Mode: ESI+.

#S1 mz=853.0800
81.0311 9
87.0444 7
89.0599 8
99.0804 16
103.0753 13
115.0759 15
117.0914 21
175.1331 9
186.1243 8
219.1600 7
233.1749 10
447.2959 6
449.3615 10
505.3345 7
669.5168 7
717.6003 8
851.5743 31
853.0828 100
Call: Low-mass fragments fit 117.0914 C6H13O2+, 115.0759 C6H11O2+, 103.0753 C5H11O2+, 99.0804 C6H11O+, 89.0599 C4H9O2+, 87.0444 C4H7O2+. Possible markers: 89.0599 (polyethylene glycol unit). Retention time: 37.5 min.

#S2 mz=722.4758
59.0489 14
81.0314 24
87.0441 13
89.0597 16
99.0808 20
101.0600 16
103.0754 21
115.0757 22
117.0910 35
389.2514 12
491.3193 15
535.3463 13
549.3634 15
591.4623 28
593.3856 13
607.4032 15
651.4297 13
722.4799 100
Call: Low-mass fragments fit 117.0910 C6H13O2+, 115.0757 C6H11O2+, 103.0754 C5H11O2+, 101.0600 C5H9O2+, 99.0808 C6H11O+, 89.0597 C4H9O2+, 87.0441 C4H7O2+, 59.0489 C3H7O+. Possible markers: 89.0597 (polyethylene glycol unit). Retention time: 38.2 min.

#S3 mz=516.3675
160.1131 4 C11H14N+
182.0964 4
183.0816 4 C13H11O+
186.0918 14 C12H12NO+
188.1067 6 C12H14NO+
196.1125 4
198.1041 9
199.0998 4
200.1072 35 C13H14NO+
201.1107 6
214.0857 5 C13H12NO2+
214.1233 100 C14H16NO+
215.1304 89 C14H17NO+•
216.1025 6 C13H14NO2+
216.1362 19
228.1022 23 C14H14NO2+
242.1180 16 C15H16NO2+
243.1252 16 C15H17NO2+•
Call: Ion formula probably C31H50NO5+. Retention time: 37.9 min.

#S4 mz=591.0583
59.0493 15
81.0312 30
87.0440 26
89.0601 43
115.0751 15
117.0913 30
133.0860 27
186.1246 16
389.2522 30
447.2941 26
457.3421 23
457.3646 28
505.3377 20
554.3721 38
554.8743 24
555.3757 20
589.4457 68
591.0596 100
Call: Low-mass fragments fit 133.0860 C6H13O3+, 117.0913 C6H13O2+, 89.0601 C4H9O2+, 87.0440 C4H7O2+, 59.0493 C3H7O+. Possible markers: 133.0860 (polyethylene glycol unit), 89.0601 (polyethylene glycol unit). Retention time: 37.0 min.

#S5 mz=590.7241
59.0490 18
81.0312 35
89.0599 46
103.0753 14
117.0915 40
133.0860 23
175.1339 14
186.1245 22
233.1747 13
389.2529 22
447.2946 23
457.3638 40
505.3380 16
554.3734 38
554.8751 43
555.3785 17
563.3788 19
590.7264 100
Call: Low-mass fragments fit 133.0860 C6H13O3+, 117.0915 C6H13O2+, 103.0753 C5H11O2+, 89.0599 C4H9O2+, 59.0490 C3H7O+. Possible markers: 133.0860 (polyethylene glycol unit), 89.0599 (polyethylene glycol unit). Retention time: 36.9 min.

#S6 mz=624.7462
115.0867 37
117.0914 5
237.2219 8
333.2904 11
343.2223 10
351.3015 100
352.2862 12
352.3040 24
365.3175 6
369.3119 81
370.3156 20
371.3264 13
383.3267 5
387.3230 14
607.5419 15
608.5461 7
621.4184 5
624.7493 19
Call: Low-mass fragments fit 117.0914 C6H13O2+, 115.0867 C5H11N2O+. Retention time: 37.6 min.

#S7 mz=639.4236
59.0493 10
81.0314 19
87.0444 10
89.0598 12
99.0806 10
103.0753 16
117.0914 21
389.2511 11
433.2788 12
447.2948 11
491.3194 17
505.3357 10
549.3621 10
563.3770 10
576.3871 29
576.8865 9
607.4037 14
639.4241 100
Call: Low-mass fragments fit 117.0914 C6H13O2+, 103.0753 C5H11O2+, 99.0806 C6H11O+, 89.0598 C4H9O2+, 87.0444 C4H7O2+, 59.0493 C3H7O+. Possible markers: 89.0598 (polyethylene glycol unit). Retention time: 36.8 min.

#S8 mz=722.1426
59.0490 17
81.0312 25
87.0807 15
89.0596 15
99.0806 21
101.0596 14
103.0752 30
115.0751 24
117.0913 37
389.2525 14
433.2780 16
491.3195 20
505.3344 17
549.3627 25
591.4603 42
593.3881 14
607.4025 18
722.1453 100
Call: Low-mass fragments fit 117.0913 C6H13O2+, 115.0751 C6H11O2+, 103.0752 C5H11O2+, 101.0596 C5H9O2+, 99.0806 C6H11O+, 89.0596 C4H9O2+, 87.0807 C5H11O+, 59.0490 C3H7O+. Possible markers: 89.0596 (polyethylene glycol unit). Retention time: 38.1 min.

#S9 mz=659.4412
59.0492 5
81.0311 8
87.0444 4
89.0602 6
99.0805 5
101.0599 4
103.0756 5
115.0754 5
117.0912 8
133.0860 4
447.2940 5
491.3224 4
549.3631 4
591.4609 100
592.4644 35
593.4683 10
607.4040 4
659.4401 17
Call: Low-mass fragments fit 117.0912 C6H13O2+, 115.0754 C6H11O2+, 103.0756 C5H11O2+, 99.0805 C6H11O+, 89.0602 C4H9O2+. Retention time: 38.4 min.

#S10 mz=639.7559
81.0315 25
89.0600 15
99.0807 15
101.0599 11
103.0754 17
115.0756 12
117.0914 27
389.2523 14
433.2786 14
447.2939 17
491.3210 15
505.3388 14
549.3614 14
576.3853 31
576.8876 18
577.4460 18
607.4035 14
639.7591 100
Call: Low-mass fragments fit 117.0914 C6H13O2+, 115.0756 C6H11O2+, 103.0754 C5H11O2+, 101.0599 C5H9O2+, 99.0807 C6H11O+, 89.0600 C4H9O2+. Possible markers: 89.0600 (polyethylene glycol unit). Retention time: 36.8 min.

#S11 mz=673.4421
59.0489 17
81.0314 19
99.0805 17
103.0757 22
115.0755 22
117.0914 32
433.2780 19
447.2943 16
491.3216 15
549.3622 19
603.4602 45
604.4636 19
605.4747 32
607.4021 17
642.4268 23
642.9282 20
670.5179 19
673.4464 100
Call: Low-mass fragments fit 117.0914 C6H13O2+, 115.0755 C6H11O2+, 103.0757 C5H11O2+, 99.0805 C6H11O+, 59.0489 C3H7O+. Retention time: 37.7 min.

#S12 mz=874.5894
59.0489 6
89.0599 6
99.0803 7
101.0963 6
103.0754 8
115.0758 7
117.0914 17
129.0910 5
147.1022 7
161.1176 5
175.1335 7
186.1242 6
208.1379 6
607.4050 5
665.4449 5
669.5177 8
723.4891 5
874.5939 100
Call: Low-mass fragments fit 161.1176 C8H17O3+, 147.1022 C7H15O3+, 129.0910 C7H13O2+, 117.0914 C6H13O2+, 115.0758 C6H11O2+, 103.0754 C5H11O2+, 101.0963 C6H13O+, 99.0803 C6H11O+, 89.0599 C4H9O2+, 59.0489 C3H7O+. Possible markers: 89.0599 (polyethylene glycol unit). Retention time: 36.7 min.

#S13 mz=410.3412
57.0701 2
186.0918 7 C12H12NO+
296.2018 29 C20H26NO+
297.2046 8
298.2172 100 C20H28NO+
299.2210 20
300.2246 2
322.2537 20 C23H32N+ (loss of C5H12O)
323.2571 5
337.2416 2
338.2491 15 C23H32NO+ (loss of C5H12)
339.2514 4
352.2636 4 C24H34NO+ (loss of C4H10)
408.3266 6
410.3427 30 C28H44NO+ (precursor)
Call: Ion formula probably C28H44NO+. Retention time: 36.0 min.

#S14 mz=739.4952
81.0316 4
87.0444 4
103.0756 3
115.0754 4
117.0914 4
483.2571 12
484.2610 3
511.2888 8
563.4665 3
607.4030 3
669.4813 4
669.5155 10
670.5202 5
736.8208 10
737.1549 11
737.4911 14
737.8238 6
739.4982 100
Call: Neutral losses: C6H8O6 to 563.4665. Low-mass fragments fit 117.0914 C6H13O2+, 115.0754 C6H11O2+, 103.0756 C5H11O2+, 87.0444 C4H7O2+. Retention time: 38.3 min.

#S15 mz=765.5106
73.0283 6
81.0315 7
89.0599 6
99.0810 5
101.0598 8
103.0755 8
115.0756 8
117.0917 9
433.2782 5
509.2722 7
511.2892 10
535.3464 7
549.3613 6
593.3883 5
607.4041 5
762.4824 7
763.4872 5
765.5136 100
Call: Low-mass fragments fit 117.0917 C6H13O2+, 115.0756 C6H11O2+, 103.0755 C5H11O2+, 101.0598 C5H9O2+, 99.0810 C6H11O+, 89.0599 C4H9O2+, 73.0283 C3H5O2+. Possible markers: 89.0599 (polyethylene glycol unit). Retention time: 38.4 min.

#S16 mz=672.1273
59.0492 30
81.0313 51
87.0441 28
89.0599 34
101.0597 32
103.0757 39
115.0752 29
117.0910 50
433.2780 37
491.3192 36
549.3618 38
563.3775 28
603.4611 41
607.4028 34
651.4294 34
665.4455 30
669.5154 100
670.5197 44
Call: Low-mass fragments fit 117.0910 C6H13O2+, 115.0752 C6H11O2+, 103.0757 C5H11O2+, 101.0597 C5H9O2+, 89.0599 C4H9O2+, 87.0441 C4H7O2+, 59.0492 C3H7O+. Possible markers: 89.0599 (polyethylene glycol unit). Retention time: 38.1 min.

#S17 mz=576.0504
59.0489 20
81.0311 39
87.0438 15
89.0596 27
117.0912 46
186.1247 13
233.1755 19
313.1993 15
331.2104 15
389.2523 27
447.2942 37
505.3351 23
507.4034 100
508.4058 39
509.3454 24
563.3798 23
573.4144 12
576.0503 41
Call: Low-mass fragments fit 117.0912 C6H13O2+, 89.0596 C4H9O2+, 87.0438 C4H7O2+, 59.0489 C3H7O+. Possible markers: 89.0596 (polyethylene glycol unit). Retention time: 38.1 min.

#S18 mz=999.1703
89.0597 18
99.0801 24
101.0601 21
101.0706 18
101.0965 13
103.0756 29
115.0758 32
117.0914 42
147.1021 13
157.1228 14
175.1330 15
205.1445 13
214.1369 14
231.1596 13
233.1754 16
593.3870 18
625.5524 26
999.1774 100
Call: Low-mass fragments fit 157.1228 C9H17O2+, 147.1021 C7H15O3+, 117.0914 C6H13O2+, 115.0758 C6H11O2+, 103.0756 C5H11O2+, 101.0965 C6H13O+, 101.0706 C4H9N2O+, 101.0601 C5H9O2+, 89.0597 C4H9O2+. Possible markers: 89.0597 (polyethylene glycol unit). Retention time: 37.7 min.

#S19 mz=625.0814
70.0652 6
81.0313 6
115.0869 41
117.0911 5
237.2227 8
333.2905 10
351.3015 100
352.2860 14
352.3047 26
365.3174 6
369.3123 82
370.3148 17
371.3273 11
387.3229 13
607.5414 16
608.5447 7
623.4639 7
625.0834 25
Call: Low-mass fragments fit 117.0911 C6H13O2+, 115.0869 C5H11N2O+, 70.0652 C4H8N+. Retention time: 37.7 min.

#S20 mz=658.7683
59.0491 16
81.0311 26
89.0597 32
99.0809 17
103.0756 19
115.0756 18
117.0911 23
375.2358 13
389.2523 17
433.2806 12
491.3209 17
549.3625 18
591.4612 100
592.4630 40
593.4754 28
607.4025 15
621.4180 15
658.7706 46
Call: Low-mass fragments fit 117.0911 C6H13O2+, 115.0756 C6H11O2+, 103.0756 C5H11O2+, 99.0809 C6H11O+, 89.0597 C4H9O2+, 59.0491 C3H7O+. Possible markers: 89.0597 (polyethylene glycol unit). Retention time: 38.2 min.

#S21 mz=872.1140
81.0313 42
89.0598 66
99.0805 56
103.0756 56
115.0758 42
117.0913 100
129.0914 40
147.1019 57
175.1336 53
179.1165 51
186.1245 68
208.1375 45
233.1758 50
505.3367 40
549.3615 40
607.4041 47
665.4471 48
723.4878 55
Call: Low-mass fragments fit 147.1019 C7H15O3+, 129.0914 C7H13O2+, 117.0913 C6H13O2+, 115.0758 C6H11O2+, 103.0756 C5H11O2+, 99.0805 C6H11O+, 89.0598 C4H9O2+. Possible markers: 89.0598 (polyethylene glycol unit). Retention time: 37.3 min.

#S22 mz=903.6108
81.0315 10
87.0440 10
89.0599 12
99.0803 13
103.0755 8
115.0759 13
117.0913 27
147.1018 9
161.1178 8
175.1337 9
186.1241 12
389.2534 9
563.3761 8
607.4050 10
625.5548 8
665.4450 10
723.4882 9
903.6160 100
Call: Low-mass fragments fit 161.1178 C8H17O3+, 147.1018 C7H15O3+, 117.0913 C6H13O2+, 115.0759 C6H11O2+, 103.0755 C5H11O2+, 99.0803 C6H11O+, 89.0599 C4H9O2+, 87.0440 C4H7O2+. Possible markers: 89.0599 (polyethylene glycol unit). Retention time: 38.4 min.

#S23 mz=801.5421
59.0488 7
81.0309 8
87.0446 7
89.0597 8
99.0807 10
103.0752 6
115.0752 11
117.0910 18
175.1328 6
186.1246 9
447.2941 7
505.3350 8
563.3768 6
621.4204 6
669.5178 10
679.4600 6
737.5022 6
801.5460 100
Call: Low-mass fragments fit 117.0910 C6H13O2+, 115.0752 C6H11O2+, 103.0752 C5H11O2+, 99.0807 C6H11O+, 89.0597 C4H9O2+, 87.0446 C4H7O2+, 59.0488 C3H7O+. Possible markers: 89.0597 (polyethylene glycol unit). Retention time: 36.8 min.

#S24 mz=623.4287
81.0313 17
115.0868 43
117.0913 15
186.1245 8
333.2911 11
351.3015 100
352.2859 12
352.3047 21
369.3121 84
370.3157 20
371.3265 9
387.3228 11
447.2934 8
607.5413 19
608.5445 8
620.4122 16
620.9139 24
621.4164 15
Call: Low-mass fragments fit 117.0913 C6H13O2+, 115.0868 C5H11N2O+. Retention time: 38.0 min.

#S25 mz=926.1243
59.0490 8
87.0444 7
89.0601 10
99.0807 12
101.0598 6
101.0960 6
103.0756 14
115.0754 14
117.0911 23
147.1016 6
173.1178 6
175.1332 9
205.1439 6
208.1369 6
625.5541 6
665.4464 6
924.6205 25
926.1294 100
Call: Low-mass fragments fit 173.1178 C9H17O3+, 147.1016 C7H15O3+, 117.0911 C6H13O2+, 115.0754 C6H11O2+, 103.0756 C5H11O2+, 101.0960 C6H13O+, 101.0598 C5H9O2+, 99.0807 C6H11O+, 89.0601 C4H9O2+, 87.0444 C4H7O2+, 59.0490 C3H7O+. Possible markers: 89.0601 (polyethylene glycol unit). Retention time: 37.6 min.

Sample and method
Organism or sample type: Streptomyces
Mass spectrometer: maXis
Preparation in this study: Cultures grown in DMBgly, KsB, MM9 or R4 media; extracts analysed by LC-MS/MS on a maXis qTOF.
Medium: R4
Strain: SW4
Title: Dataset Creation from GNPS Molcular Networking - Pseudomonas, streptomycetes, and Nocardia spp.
